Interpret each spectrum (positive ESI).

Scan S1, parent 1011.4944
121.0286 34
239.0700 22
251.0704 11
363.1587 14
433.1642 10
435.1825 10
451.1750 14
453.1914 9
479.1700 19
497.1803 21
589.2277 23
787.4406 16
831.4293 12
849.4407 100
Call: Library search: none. No formula scored well. Precursor loses C6H10O5 to 849.4407. Collision energy 27.5.

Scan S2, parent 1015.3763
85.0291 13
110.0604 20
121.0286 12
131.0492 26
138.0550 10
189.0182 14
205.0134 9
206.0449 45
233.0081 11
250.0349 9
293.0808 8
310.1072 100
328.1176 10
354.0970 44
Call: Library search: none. No formula scored well. By mass alone: 138.0550 C7H8NO2+, 110.0604 C6H8NO+, 85.0291 C4H5O2+. Collision energy 27.5.

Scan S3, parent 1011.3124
91.0548 53 C7H7+
119.0494 59 C8H7O+
147.0439 55 C9H7O2+
175.0389 87 C10H7O3+
205.0495 35 C11H9O4+
207.0651 100 C11H11O4+
291.0646 35 C18H11O4+
427.0799 32
443.1124 73 C26H19O7+
471.1070 47 C27H19O8+
501.1171 39 C28H21O9+
525.1179 35
555.1282 33
663.1707 33 C34H31O14+
Call: Ion C49H55O23+, likely [M+H]+ of C49H54O23; structure open. Collision energy 27.5.

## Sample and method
Species named by the depositors: Scutellaria barbata
MS platform: Q Exactive
Dataset: Reference metabolome of Scutellaria barbata, several tissues, redundant spectra removed
